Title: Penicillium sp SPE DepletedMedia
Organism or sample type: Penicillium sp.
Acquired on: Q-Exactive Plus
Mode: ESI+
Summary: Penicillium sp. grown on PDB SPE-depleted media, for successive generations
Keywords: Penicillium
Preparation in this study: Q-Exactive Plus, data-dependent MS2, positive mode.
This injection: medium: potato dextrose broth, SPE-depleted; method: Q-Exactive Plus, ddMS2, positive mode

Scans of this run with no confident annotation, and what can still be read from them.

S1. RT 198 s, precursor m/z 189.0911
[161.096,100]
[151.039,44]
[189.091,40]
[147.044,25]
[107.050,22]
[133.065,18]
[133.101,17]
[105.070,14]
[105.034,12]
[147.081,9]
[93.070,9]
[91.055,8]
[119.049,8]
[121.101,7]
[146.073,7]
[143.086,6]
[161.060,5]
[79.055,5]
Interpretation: Small ions: 147.081 C10H11O+, 143.086 C11H11+, 133.101 C10H13+, 133.065 C9H9O+, 107.050 C7H7O+, 105.070 C8H9+, 93.070 C7H9+, 91.055 C7H7+.

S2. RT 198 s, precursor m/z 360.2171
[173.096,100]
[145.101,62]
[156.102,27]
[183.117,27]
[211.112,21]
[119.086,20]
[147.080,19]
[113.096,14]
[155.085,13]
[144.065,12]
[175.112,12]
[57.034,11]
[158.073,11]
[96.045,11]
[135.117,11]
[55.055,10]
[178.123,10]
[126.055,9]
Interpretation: Small ions: 145.101 C11H13+, 135.117 C10H15+, 126.055 C6H8NO2+, 119.086 C9H11+, 113.096 C7H13O+, 96.045 C5H6NO+, 57.034 C3H5O+.

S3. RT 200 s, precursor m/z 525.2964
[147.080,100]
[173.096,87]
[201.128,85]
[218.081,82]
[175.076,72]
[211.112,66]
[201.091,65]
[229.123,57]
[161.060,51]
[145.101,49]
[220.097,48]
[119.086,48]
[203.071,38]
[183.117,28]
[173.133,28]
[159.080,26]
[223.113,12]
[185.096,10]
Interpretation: Small ions: 173.133 C13H17+, 173.096 C12H13O+, 145.101 C11H13+, 119.086 C9H11+.

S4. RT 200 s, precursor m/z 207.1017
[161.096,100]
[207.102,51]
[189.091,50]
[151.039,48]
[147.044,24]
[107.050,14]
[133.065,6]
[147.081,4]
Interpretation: Small ions: 151.039 C8H7O3+, 133.065 C9H9O+, 107.050 C7H7O+.

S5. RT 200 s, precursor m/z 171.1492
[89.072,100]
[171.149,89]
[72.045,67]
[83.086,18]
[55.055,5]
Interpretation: Small ions: 89.072 C3H9N2O+, 83.086 C6H11+.

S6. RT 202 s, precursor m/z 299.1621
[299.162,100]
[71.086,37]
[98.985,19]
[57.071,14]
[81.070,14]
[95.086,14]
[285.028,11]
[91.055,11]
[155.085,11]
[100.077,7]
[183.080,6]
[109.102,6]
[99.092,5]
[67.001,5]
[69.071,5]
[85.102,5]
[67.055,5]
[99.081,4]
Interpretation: Small ions: 109.102 C8H13+, 100.077 C5H10NO+, 99.092 C5H11N2+, 99.081 C6H11O+, 95.086 C7H11+, 91.055 C7H7+, 85.102 C6H13+, 81.070 C6H9+, 69.071 C5H9+, 67.055 C5H7+. Commonly read as 91.055 (benzyl or tropylium), though other structures fit.

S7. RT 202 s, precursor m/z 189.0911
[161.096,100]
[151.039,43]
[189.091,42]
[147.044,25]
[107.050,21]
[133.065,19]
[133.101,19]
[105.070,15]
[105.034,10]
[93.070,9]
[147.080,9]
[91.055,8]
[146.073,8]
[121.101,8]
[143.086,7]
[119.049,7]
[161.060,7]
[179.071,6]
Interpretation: Small ions: 143.086 C11H11+, 133.101 C10H13+, 133.065 C9H9O+, 107.050 C7H7O+, 105.070 C8H9+, 93.070 C7H9+, 91.055 C7H7+.

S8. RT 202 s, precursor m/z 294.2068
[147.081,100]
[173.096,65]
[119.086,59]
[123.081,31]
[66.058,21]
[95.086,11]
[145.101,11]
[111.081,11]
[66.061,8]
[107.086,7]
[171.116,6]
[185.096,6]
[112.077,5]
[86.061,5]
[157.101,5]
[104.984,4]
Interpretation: Small ions: 147.081 C10H11O+, 145.101 C11H13+, 123.081 C8H11O+, 119.086 C9H11+, 111.081 C7H11O+, 107.086 C8H11+, 95.086 C7H11+.

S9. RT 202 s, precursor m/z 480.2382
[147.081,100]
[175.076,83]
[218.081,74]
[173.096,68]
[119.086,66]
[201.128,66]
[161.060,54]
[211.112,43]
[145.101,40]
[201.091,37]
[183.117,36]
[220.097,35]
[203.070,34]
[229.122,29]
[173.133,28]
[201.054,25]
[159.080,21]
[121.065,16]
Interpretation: Small ions: 173.096 C12H13O+, 147.081 C10H11O+, 145.101 C11H13+, 121.065 C8H9O+, 119.086 C9H11+.

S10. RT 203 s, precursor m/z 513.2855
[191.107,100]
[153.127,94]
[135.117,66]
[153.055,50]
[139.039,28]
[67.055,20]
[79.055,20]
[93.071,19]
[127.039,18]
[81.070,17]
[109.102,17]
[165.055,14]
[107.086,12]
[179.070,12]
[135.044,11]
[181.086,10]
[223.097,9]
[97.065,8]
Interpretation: Small ions: 153.055 C8H9O3+, 139.039 C7H7O3+, 135.117 C10H15+, 109.102 C8H13+, 107.086 C8H11+, 97.065 C6H9O+, 93.071 C7H9+, 81.070 C6H9+, 79.055 C6H7+.

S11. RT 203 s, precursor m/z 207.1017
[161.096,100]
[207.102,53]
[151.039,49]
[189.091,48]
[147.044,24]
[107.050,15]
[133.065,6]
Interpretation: Small ions: 151.039 C8H7O3+, 133.065 C9H9O+, 107.050 C7H7O+.

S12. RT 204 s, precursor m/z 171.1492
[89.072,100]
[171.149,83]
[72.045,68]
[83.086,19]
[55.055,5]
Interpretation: Small ions: 89.072 C3H9N2O+, 83.086 C6H11+.

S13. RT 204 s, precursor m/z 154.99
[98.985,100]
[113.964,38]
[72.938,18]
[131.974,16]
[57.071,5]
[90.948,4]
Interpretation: Reads as inorganic or metal-containing ion. Confidence 0.80.

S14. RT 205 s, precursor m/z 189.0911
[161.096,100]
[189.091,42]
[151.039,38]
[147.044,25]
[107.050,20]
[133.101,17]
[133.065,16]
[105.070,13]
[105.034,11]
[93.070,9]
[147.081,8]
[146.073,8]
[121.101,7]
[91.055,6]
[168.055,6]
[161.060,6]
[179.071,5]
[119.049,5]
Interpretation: Small ions: 147.081 C10H11O+, 133.101 C10H13+, 133.065 C9H9O+, 107.050 C7H7O+, 105.070 C8H9+, 93.070 C7H9+, 91.055 C7H7+.

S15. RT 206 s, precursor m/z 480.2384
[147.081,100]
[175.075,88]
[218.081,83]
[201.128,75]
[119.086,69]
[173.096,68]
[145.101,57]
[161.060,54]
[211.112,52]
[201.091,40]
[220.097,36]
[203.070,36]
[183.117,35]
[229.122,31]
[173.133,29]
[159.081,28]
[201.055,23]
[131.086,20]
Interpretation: Small ions: 173.096 C12H13O+, 159.081 C11H11O+, 147.081 C10H11O+, 131.086 C10H11+, 119.086 C9H11+.

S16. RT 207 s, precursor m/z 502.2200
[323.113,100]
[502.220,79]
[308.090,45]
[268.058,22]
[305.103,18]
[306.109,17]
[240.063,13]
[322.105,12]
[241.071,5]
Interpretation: No annotation.

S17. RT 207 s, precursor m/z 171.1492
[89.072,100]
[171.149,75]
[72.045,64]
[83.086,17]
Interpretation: Small ions: 89.072 C3H9N2O+, 83.086 C6H11+.

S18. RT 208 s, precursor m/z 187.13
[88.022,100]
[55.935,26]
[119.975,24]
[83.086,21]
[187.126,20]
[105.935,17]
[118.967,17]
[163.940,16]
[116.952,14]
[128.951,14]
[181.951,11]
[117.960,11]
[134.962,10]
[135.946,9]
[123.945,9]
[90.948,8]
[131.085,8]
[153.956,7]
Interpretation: Reads as inorganic or metal-containing ion. Confidence 0.80.

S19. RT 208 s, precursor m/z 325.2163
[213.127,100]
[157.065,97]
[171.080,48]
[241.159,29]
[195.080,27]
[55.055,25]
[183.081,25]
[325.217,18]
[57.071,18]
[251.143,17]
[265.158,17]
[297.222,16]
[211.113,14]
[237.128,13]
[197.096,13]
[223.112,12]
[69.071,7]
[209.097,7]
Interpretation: Small ions: 69.071 C5H9+.

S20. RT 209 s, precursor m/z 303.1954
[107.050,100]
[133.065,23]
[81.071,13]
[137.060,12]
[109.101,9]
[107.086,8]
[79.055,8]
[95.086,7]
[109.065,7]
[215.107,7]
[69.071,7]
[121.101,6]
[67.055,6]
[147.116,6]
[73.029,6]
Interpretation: Small ions: 133.065 C9H9O+, 121.101 C9H13+, 109.101 C8H13+, 109.065 C7H9O+, 107.086 C8H11+, 107.050 C7H7O+, 95.086 C7H11+, 81.071 C6H9+, 79.055 C6H7+, 73.029 C3H5O2+, 69.071 C5H9+.

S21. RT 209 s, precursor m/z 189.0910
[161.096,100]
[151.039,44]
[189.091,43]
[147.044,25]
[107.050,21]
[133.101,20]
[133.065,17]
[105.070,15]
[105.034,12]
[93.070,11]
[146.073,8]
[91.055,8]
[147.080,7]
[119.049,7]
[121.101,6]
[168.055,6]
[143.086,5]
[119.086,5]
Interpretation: Small ions: 143.086 C11H11+, 133.101 C10H13+, 133.065 C9H9O+, 119.086 C9H11+, 119.049 C8H7O+, 107.050 C7H7O+, 105.070 C8H9+, 93.070 C7H9+, 91.055 C7H7+.

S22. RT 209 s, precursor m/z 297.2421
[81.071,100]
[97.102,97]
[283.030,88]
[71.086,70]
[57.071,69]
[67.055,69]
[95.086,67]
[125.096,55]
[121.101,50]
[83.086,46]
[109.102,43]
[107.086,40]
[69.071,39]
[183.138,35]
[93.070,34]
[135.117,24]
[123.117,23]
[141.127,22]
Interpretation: Small ions: 135.117 C10H15+, 125.096 C8H13O+, 123.117 C9H15+, 121.101 C9H13+, 109.102 C8H13+, 107.086 C8H11+, 97.102 C7H13+, 95.086 C7H11+, 93.070 C7H9+, 83.086 C6H11+, 81.071 C6H9+.

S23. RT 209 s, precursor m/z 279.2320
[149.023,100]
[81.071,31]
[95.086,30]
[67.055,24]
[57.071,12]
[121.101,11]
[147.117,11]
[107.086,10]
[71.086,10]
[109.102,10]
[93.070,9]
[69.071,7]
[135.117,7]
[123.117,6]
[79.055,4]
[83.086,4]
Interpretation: Small ions: 123.117 C9H15+, 121.101 C9H13+, 109.102 C8H13+, 107.086 C8H11+, 95.086 C7H11+, 93.070 C7H9+, 81.071 C6H9+, 71.086 C5H11+, 69.071 C5H9+.

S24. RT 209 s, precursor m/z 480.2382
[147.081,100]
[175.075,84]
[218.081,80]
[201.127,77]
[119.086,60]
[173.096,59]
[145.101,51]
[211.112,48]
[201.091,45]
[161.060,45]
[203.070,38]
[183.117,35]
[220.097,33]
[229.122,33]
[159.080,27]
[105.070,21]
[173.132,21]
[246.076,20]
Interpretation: Small ions: 173.096 C12H13O+, 147.081 C10H11O+, 145.101 C11H13+, 119.086 C9H11+, 105.070 C8H9+.

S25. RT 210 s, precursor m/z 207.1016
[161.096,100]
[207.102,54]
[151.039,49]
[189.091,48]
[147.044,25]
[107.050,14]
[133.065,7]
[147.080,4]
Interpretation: Small ions: 133.065 C9H9O+, 107.050 C7H7O+.
